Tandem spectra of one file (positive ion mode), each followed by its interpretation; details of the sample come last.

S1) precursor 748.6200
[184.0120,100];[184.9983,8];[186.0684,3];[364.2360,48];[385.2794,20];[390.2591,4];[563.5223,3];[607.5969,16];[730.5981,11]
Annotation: Ion formula probably C42H87NO7P+. A better scan would help confirm this. Confidence 0.66. Retention time: 59.4 min.
Peak formulas, by exact mass: 184.9983 C7H6O4P+

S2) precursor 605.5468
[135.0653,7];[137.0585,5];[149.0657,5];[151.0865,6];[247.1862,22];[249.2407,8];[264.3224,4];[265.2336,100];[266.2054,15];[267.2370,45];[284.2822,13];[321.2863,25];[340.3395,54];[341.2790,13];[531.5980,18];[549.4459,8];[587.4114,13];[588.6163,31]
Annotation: The ion is C39H73O4+. A better scan would help confirm this. Much of the strong signal is not assigned to this ion. Retention time: 59.2 min.

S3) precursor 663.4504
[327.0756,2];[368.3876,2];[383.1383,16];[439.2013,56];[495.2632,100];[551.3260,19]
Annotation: Likely Tris(2,4-di-tert-butylphenyl)phosphate, CC(C)(C)c1ccc(OP(=O)(Oc2ccc(C(C)(C)C)cc2C(C)(C)C)Oc2ccc(C(C)(C)C)cc2C(C)(C)C)c(C(C)(C)C)c1 or a close isomer (C42H63O4P, [M+H]+). Confidence 0.83. Retention time: 58.6 min.
Chance of each structure for C42H63O4P [M+H]+: Tris(2,4-di-tert-butylphenyl)phosphate, CC(C)(C)c1ccc(OP(=O)(Oc2ccc(C(C)(C)C)cc2C(C)(C)C)Oc2ccc(C(C)(C)C)cc2C(C)(C)C)c(C(C)(C)C)c1, p=0.43 | tris(3,5-ditert-butylphenyl) phosphate, CC(C)(C)c1cc(OP(=O)(Oc2cc(C(C)(C)C)cc(C(C)(C)C)c2)Oc2cc(C(C)(C)C)cc(C(C)(C)C)c2)cc(C(C)(C)C)c1, p=0.03 | something else, p=0.54
Peak formulas, by exact mass: 383.1383 C22H24O4P+ | 439.2013 C26H32O4P+ | 495.2632 C30H40O4P+ (loss of C12H24) | 551.3260 C34H48O4P+ (loss of C8H16)

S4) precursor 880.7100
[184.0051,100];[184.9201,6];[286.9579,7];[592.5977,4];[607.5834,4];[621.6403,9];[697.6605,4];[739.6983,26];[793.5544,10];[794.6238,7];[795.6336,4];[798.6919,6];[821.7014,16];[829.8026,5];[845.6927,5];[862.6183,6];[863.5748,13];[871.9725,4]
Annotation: Ion formula probably C52H99NO7P+. Retention time: 59.5 min.

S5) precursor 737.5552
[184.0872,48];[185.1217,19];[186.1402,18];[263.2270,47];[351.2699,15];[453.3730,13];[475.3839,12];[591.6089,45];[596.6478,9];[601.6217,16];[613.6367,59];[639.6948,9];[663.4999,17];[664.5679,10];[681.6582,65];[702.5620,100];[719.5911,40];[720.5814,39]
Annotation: Ion formula probably C42H78N2O6P+. A better scan would help confirm this. Much of the strong signal is not assigned to this ion. Retention time: 59.5 min.

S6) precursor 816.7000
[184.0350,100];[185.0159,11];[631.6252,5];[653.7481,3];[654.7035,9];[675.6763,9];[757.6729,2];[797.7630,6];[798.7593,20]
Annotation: Ion formula probably C47H96N2O6P+. What was isolated is the M+1 isotope of that ion. Retention time: 59.3 min.

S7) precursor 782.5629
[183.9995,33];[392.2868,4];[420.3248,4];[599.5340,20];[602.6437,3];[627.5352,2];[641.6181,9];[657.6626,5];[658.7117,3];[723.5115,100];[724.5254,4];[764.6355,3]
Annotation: A weak lead: PC 34:1, C42H82NO8P, [M+Na]+. A better scan would help confirm this. Confidence 0.69. Retention time: 59.0 min.
Peak formulas, by exact mass: 599.5340 C38H72NaO3+ (loss of C4H10NO5P)

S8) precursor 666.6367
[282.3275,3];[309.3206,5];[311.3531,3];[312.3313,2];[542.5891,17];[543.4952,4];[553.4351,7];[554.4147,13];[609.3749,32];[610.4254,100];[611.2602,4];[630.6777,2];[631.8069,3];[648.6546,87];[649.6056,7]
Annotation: Ion formula probably C42H84NO4+. Much of the strong signal is not assigned to this ion. Retention time: 59.4 min.

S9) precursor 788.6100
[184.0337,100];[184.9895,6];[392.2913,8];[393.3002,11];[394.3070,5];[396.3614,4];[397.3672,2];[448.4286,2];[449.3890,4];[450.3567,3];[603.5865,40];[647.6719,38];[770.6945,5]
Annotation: Ion formula probably C44H87NO8P+. A better scan would help confirm this. Retention time: 60.0 min.

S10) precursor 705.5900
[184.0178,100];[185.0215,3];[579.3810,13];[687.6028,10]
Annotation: Ion formula probably C39H82N2O6P+. A better scan would help confirm this. Retention time: 59.0 min.

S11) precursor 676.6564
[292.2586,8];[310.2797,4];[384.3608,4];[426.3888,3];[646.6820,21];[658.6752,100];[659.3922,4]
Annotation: Reads as inorganic or metal-containing ion. Confidence 0.80. Retention time: 60.2 min.

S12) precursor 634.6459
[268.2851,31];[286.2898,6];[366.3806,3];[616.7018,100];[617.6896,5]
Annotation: Ion formula probably C42H84NO2+. A better scan would help confirm this. Much of the strong signal is not assigned to this ion. Retention time: 59.8 min.

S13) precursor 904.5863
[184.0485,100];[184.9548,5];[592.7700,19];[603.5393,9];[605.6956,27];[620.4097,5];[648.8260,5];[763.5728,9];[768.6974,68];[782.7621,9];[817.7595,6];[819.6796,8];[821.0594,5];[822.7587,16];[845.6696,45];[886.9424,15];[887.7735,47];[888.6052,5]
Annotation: Likely the lipid PI 38:4 (C47H83O13P, [M+NH4]+). Retention time: 59.4 min.

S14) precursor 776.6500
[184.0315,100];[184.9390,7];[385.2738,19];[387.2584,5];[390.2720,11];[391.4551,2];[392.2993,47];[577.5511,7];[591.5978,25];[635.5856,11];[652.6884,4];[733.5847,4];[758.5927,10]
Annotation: Ion formula probably C44H91NO7P+. A better scan would help confirm this. Retention time: 59.8 min.

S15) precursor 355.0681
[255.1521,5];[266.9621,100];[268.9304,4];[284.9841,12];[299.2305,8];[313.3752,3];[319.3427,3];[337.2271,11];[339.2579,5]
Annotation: Reads as siloxane background ion. A better scan would help confirm this. Confidence 0.93. Retention time: 58.4 min.

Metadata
Species: Homo sapiens
Instrument: LTQ Orbitrap Velos
Preparation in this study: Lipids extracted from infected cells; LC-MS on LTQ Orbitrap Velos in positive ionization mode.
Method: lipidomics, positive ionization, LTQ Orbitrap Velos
Treatment: icSARS-CoV infection
Time: 24 h post-infection
Material: cells
Dose: MOI 5
Strain: 2B4
Title: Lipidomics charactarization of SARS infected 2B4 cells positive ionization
